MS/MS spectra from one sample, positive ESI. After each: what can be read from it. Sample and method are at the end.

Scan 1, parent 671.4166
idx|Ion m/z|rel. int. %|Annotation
1|149.1006|4|
2|167.1158|4|
3|171.1474|6|
4|180.9867|4|
5|187.0154|3|
6|195.1108|9|
7|196.0139|4|
8|196.1333|3|
9|205.0981|6|C11H13N2O2+
10|207.1147|5|
11|217.1342|15|C13H17N2O+
12|222.1223|3|
13|244.1268|3|
14|245.1271|24|
15|246.1384|5|
16|255.8984|4|
17|266.9600|4|
18|272.9192|4|
19|278.9292|4|
20|279.1737|12|C20H23O+
21|296.2028|5|
22|309.0775|4|
23|342.1795|16|
24|342.2161|4|
25|343.1877|6|
26|360.1886|9|C14H26N5O6+
27|376.2219|26|C20H30N3O4+
28|377.2403|4|
29|392.2846|4|
30|412.2574|4|
31|463.1028|4|
32|471.2401|4|
33|473.2747|100|
34|474.2784|35|
35|475.2698|8|C27H39O7+
36|475.3627|4|
Result: Tentatively CC(C)CC(NC(=O)C(Cc1ccccc1)NC(=O)C1CCCN1C(=O)C1CCCN1C(=O)C(NC(=O)C(N)C(C)C)C(C)C)C(=O)O or a related isomer (C35H54N6O7, [M+H]+). Class: Polypeptides. Eluted at 4.6 min.
Candidates for C35H54N6O7 [M+H]+, with the chance of each: 53% CC(C)CC(NC(=O)C(Cc1ccccc1)NC(=O)C1CCCN1C(=O)C1CCCN1C(=O)C(NC(=O)C(N)C(C)C)C(C)C)C(=O)O; 5% CCC(C)C(NC(=O)C(Cc1ccccc1)NC(=O)C1CCCN1C(=O)C1CCCN1C(=O)C(NC(=O)C(N)C(C)C)C(C)C)C(=O)O (in silico); 42% something else

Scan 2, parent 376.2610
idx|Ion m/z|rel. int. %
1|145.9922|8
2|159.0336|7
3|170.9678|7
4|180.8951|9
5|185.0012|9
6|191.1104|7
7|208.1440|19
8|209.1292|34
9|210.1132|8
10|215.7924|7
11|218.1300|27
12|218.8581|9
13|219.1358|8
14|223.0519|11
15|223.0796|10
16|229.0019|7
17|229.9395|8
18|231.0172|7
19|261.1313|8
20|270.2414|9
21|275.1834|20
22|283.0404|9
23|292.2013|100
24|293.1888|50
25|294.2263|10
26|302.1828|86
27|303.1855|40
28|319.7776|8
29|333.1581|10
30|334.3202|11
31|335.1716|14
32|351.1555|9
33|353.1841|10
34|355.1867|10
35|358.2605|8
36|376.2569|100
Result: Tentative composition C21H34N3O3+. Eluted at 6.6 min.

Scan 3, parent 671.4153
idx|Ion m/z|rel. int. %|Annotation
1|145.0422|8|
2|157.0991|9|
3|167.0842|10|
4|183.1470|10|
5|188.0700|9|C11H10NO2+
6|195.1168|12|C15H15+
7|199.1441|10|C10H19N2O2+
8|201.1210|10|
9|211.1700|9|C13H23O2+
10|217.1461|14|
11|220.0988|9|
12|237.0676|9|
13|240.9906|8|
14|245.1294|21|C14H17N2O2+
15|250.1155|7|C7H16N5O5+
16|279.1749|8|C20H23O+
17|310.2578|8|C16H32N5O+
18|342.1844|10|C24H24NO+
19|343.1731|11|
20|347.0082|7|
21|360.1982|7|
22|365.2733|8|C16H37N4O5+
23|376.2300|26|
24|433.2722|9|
25|473.2787|100|C25H37N4O5+
26|474.2779|47|
27|488.7295|9|
28|494.4526|7|
29|499.1835|9|
30|550.2025|7|
31|558.1444|9|
32|571.2473|12|
33|591.1942|8|
34|594.7626|11|
35|619.3356|7|
36|638.3243|7|
Result: Tentatively CC(C)CC(NC(=O)C(Cc1ccccc1)NC(=O)C1CCCN1C(=O)C1CCCN1C(=O)C(NC(=O)C(N)C(C)C)C(C)C)C(=O)O or a related isomer (C35H54N6O7, [M+H]+). Class: Polypeptides. A better scan would help confirm this. Eluted at 4.5 min.
Candidates for C35H54N6O7 [M+H]+, with the chance of each: 53% CC(C)CC(NC(=O)C(Cc1ccccc1)NC(=O)C1CCCN1C(=O)C1CCCN1C(=O)C(NC(=O)C(N)C(C)C)C(C)C)C(=O)O; 4% CCC(C)C(NC(=O)C(Cc1ccccc1)NC(=O)C1CCCN1C(=O)C1CCCN1C(=O)C(NC(=O)C(N)C(C)C)C(C)C)C(=O)O (in silico); 43% something else

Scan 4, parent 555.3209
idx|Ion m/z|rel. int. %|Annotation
1|160.8993|7|
2|166.0872|10|C9H12NO2+
3|174.0643|8|
4|182.0788|22|
5|183.0748|8|
6|199.1798|9|C11H23N2O+
7|202.0230|7|
8|208.9382|7|
9|227.1136|7|C9H15N4O3+
10|227.1690|7|
11|233.1654|100|C14H21N2O+
12|234.1727|13|C14H22N2O+•
13|242.0690|7|
14|244.1092|7|
15|251.1174|7|C16H15N2O+
16|261.1638|61|C20H21+
17|262.1692|10|
18|263.1511|11|C13H19N4O2+
19|295.1718|20|
20|305.1510|10|C16H21N2O4+
21|320.1912|9|
22|320.7163|7|
23|328.1479|9|C14H22N3O6+
24|335.1815|7|
25|339.0079|7|
26|351.1560|7|C17H23N2O6+
27|352.2842|7|C21H38NO3+
28|355.2075|7|
29|361.1865|8|C18H25N4O4+
30|361.8209|7|
31|367.8376|8|
32|369.7166|10|
33|389.8784|7|
34|402.7432|7|
35|402.9753|7|
36|534.8260|11|
Result: Tentative composition C30H43N4O6+. A better scan would help confirm this. Eluted at 4.4 min.

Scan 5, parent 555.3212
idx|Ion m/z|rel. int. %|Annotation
1|147.0429|5|
2|152.1427|5|C10H18N+
3|153.9725|7|
4|155.1188|6|C8H15N2O+
5|166.0526|7|
6|182.0808|24|C9H12NO3+
7|185.1647|11|C10H21N2O+
8|188.0699|9|C11H10NO2+
9|189.0715|6|
10|199.1818|8|
11|209.0921|7|C10H13N2O3+
12|222.0177|6|
13|223.0492|5|C13H7N2O2+
14|228.2000|5|
15|230.1171|6|C14H16NO2+
16|231.1431|6|
17|233.1629|100|
18|234.1731|20|C14H22N2O+•
19|241.0891|7|
20|245.1213|12|C18H15N+•
21|261.1600|39|C15H21N2O2+
22|261.1998|11|
23|262.1625|6|
24|262.1808|8|C16H24NO2+
25|266.1380|7|C14H20NO4+
26|267.0327|5|
27|276.0570|6|
28|281.0639|5|
29|295.1728|25|
30|296.1626|8|
31|309.9226|6|
32|317.6767|5|
33|366.2307|6|
34|368.1399|6|
35|435.0618|6|
36|435.2741|8|
Result: Tentative composition C30H43N4O6+. A better scan would help confirm this. Eluted at 4.4 min.

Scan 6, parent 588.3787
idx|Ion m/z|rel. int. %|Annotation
1|170.9755|8|
2|183.1492|41|C10H19N2O+
3|208.7983|8|
4|211.1457|45|
5|217.1339|85|C13H17N2O+
6|218.1404|21|C11H16N5+
7|227.1049|9|
8|231.1676|28|
9|236.0662|9|C10H10N3O4+
10|244.0833|9|C11H10N5O2+
11|245.1322|100|C19H17+
12|246.1343|21|
13|247.1508|10|
14|296.2415|11|
15|324.2237|43|C12H30N5O5+
16|324.2545|15|C19H34NO3+
17|326.6693|9|
18|358.2199|51|
19|359.2179|33|C17H31N2O6+
20|411.4145|10|
21|427.1022|8|
22|435.8413|8|
23|437.2762|8|C22H37N4O5+
24|441.3016|12|
25|441.3688|12|
26|442.1309|10|
27|443.3044|13|
28|443.3394|10|
29|449.0592|8|
30|453.7177|8|
31|467.6735|8|
32|470.8250|9|
33|530.2984|9|C27H40N5O6+ (C4H10 lost)
34|555.7148|8|
35|563.5974|8|
36|583.2374|8|
Result: Tentative composition C31H50N5O6+. A better scan would help confirm this. Eluted at 4.5 min.

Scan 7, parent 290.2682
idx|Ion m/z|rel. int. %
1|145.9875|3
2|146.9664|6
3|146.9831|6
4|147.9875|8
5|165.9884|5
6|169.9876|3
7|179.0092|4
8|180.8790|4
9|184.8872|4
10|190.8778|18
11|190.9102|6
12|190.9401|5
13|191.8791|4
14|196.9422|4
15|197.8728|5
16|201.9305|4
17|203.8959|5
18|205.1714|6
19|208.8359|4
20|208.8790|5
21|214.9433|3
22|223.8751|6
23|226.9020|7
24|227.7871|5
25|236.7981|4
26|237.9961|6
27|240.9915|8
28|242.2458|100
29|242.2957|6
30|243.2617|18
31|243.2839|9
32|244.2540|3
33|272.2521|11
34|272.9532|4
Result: Tentative composition C16H36NO3+. Eluted at 6.3 min.

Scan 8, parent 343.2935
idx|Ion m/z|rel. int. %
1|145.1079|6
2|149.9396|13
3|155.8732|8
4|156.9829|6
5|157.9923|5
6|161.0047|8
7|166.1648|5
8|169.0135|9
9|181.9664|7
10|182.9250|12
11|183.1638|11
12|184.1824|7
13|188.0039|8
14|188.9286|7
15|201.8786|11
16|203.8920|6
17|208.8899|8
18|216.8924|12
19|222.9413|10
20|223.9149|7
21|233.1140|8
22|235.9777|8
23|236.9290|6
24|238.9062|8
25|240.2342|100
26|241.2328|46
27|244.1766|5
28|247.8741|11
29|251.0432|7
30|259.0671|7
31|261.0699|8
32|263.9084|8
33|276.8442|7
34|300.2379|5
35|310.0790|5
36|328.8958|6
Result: Tentative composition C19H39N2O3+. A better scan would help confirm this. Some main peaks are unassigned, so the spectrum may be mixed. Eluted at 6.2 min.

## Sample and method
Extract: acetonitrile
Medium: 10% cheese curd agar
Method: Bruker compact qTOF, 90% methanol
Run type: medium control
Title: 20200311 Pseudomonas psychrophila sp JB418 MS2
